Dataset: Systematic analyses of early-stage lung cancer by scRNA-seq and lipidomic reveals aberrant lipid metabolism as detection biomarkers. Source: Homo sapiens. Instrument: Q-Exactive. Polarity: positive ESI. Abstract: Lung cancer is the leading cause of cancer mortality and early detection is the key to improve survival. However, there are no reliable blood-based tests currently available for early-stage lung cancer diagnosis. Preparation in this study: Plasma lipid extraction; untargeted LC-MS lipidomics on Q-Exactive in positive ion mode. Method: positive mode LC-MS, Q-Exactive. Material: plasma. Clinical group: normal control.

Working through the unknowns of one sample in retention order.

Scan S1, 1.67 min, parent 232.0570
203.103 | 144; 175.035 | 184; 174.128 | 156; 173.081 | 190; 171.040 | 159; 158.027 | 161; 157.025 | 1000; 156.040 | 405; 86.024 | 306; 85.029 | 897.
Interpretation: Ion formula probably C7H10N3O6+.
Peak formulas, by exact mass: m/z 85.029 C4H5O2+; m/z 86.024 C3H4NO2+; m/z 156.040 C5H6N3O3+; m/z 157.025 C5H5N2O4+; m/z 171.040 C6H7N2O4+; m/z 175.035 C5H7N2O5+

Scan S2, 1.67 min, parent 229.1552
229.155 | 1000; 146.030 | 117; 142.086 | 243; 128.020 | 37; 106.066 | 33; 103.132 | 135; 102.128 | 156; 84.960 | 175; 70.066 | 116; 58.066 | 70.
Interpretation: Composition C11H21N2O3+; not identified further. A better scan would help confirm this.
Ranked candidates for C11H20N2O3 [M]+: Tmap, CC(C(=O)N1CCCC1C(=O)[O-])[N+](C)(C)C, p=14%; other, p=86%
Peak formulas, by exact mass: m/z 58.066 C3H8N+; m/z 70.066 C4H8N+; m/z 102.128 C6H16N+; m/z 106.066 C7H8N+; m/z 142.086 C7H12NO2+; m/z 229.155 precursor

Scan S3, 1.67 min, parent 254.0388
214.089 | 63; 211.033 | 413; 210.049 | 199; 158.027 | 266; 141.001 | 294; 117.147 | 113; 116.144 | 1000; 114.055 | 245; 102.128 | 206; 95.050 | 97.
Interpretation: Losses from the precursor: HNCO to 211.033, CO2 to 210.049.

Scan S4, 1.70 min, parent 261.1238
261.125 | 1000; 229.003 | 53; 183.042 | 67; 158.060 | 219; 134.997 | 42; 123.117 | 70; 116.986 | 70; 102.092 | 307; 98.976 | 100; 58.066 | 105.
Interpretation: Ion formula probably C14H17N2O3+. A better scan would help confirm this.
Peak formulas, by exact mass: m/z 58.066 C3H8N+; m/z 102.092 C5H12NO+; m/z 158.060 C10H8NO+; m/z 261.125 precursor

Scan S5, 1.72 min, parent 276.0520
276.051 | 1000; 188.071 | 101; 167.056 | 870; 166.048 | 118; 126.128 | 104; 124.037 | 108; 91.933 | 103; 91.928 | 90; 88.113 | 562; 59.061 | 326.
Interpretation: Small ions: 59.061 C2H7N2+.

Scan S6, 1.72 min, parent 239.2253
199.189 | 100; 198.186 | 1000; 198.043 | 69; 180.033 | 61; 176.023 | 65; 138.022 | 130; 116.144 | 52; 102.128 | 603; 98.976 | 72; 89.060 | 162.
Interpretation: Small ions: 116.144 C7H18N+, 102.128 C6H16N+.

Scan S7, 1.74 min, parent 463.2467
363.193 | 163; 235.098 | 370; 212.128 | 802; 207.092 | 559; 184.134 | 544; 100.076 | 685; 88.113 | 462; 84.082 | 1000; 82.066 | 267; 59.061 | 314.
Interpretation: Ion C25H31N6O3+, likely [M+H]+ of C25H30N6O3; structure open.
Peak formulas, by exact mass: m/z 59.061 C2H7N2+; m/z 82.066 C5H8N+; m/z 84.082 C5H10N+; m/z 88.113 C5H14N+; m/z 100.076 C5H10NO+; m/z 184.134 C10H18NO2+; m/z 207.092 C14H11N2+; m/z 235.098 C14H11N4+; m/z 363.193 C20H23N6O+

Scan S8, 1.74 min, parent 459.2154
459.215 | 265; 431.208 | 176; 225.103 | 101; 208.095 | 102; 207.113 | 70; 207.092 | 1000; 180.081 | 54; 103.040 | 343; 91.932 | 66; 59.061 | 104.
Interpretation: Tentatively CCCCc1nc(C)c(CC(=O)O)c(=O)n1Cc1ccc(-c2ccccc2-c2nn[nH]n2)cc1 (C25H26N6O3, [M+H]+). Likely class: Benzene and substituted derivatives.
Ranked candidates for C25H26N6O3 [M+H]+: CCCCc1nc(C)c(CC(=O)O)c(=O)n1Cc1ccc(-c2ccccc2-c2nn[nH]n2)cc1, p=51%; CC(O)CCC1=NC2(CCC(=O)C2)C(=O)N1Cc1ccc(-c2ccccc2-c2nn[nH]n2)cc1 (in silico), p=3%; other, p=46%
Peak formulas, by exact mass: m/z 59.061 C2H7N2+; m/z 103.040 C4H7O3+; m/z 180.081 C13H10N+; m/z 207.092 C14H11N2+; m/z 225.103 C14H13N2O+; m/z 459.215 precursor

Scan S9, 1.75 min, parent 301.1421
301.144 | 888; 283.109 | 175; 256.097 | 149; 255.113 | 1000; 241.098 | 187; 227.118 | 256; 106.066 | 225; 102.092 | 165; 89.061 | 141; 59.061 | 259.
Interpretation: Small ions: 106.066 C7H8N+, 89.061 C4H9O2+, 59.061 C2H7N2+. Tentative formulas, best first: C14H17N6O2+ 0.10.

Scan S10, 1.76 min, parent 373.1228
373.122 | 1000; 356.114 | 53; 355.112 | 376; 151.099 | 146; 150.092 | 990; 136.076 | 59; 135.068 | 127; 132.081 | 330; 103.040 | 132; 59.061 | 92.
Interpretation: [M+H]+ of C19H20N2O4S, probably Hydroxypioglitazone, CC(O)c1ccc(CCOc2ccc(CC3SC(=O)NC3=O)cc2)nc1.
Ranked candidates for C19H20N2O4S [M+H]+: Hydroxypioglitazone, CC(O)c1ccc(CCOc2ccc(CC3SC(=O)NC3=O)cc2)nc1, p=82%; CCc1ccc(C(O)COc2ccc(CC3SC(=O)NC3=O)cc2)nc1, p=6%; other, p=12%
Peak formulas, by exact mass: m/z 59.061 C2H7N2+; m/z 103.040 C4H7O3+; m/z 132.081 C9H10N+; m/z 135.068 C8H9NO+•; m/z 136.076 C8H10NO+ (*Cc1ccc(C(C)O)cn1); m/z 150.092 C9H12NO+ (*CCc1ccc(C(C)O)cn1); m/z 151.099 C9H13NO+•; m/z 355.112 C19H19N2O3S+; m/z 373.122 precursor

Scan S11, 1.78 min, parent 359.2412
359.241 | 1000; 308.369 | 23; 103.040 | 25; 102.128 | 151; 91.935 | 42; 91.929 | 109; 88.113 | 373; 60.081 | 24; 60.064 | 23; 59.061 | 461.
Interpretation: Composition C17H36NaO6+; not identified further. Another ion of the same compound would help confirm this. Some main peaks are unassigned, so the spectrum may be mixed.

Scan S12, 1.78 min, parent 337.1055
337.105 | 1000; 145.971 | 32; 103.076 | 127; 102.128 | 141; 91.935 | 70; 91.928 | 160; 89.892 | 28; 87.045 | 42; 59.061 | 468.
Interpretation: Ion formula probably C15H22KO6+. Another ion of the same compound would help confirm this.

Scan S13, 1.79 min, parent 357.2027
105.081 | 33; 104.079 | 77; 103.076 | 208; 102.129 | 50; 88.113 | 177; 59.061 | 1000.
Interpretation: Ion formula probably C17H29N2O6+. Another ion of the same compound would help confirm this.
Peak formulas, by exact mass: m/z 59.061 C2H7N2+; m/z 88.113 C5H14N+; m/z 102.129 C6H16N+; m/z 103.076 C5H11O2+

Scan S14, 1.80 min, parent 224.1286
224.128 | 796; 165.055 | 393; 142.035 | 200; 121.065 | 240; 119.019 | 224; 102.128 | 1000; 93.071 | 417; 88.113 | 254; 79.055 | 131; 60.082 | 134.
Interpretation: Composition C12H18NO3+; not identified further.
Peak formulas, by exact mass: m/z 60.082 C3H10N+; m/z 79.055 C6H7+; m/z 88.113 C5H14N+; m/z 93.071 C7H9+; m/z 121.065 C8H9O+; m/z 165.055 C9H9O3+; m/z 224.128 precursor

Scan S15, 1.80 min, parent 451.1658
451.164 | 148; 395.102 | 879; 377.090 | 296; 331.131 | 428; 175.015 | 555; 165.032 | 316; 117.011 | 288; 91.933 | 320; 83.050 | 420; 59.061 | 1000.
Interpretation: Ion formula probably C19H33O8P2+.
Peak formulas, by exact mass: m/z 83.050 C5H7O+; m/z 165.032 C5H10O4P+; m/z 175.015 C6H8O4P+; m/z 395.102 C15H25O8P2+; m/z 451.164 precursor
